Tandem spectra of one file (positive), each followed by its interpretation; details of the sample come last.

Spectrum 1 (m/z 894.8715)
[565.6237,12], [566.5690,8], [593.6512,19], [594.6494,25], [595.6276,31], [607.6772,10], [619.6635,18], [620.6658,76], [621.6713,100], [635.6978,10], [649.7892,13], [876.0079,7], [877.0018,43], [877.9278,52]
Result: Ion formula probably C57H114NO5+. The selected precursor is its M+2 isotope peak. RT = 4416 s

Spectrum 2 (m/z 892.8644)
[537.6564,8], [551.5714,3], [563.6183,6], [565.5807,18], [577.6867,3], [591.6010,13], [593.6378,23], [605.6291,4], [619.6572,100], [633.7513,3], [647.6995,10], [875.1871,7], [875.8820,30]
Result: Ion formula probably C57H114NO5+. This scan alone may not settle the call. RT = 4413 s

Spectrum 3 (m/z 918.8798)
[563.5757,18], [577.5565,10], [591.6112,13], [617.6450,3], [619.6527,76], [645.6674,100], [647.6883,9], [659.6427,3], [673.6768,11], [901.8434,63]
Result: Ion formula probably C59H116NO5+. This scan alone may not settle the call. RT = 4412 s

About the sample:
Organism: Homo sapiens
Instrument: LTQ Orbitrap Velos
Material: Calu-3 2B4 cells
Time: 12 hours
Treatment: mock infection
Method: lipidomics, positive mode
Title: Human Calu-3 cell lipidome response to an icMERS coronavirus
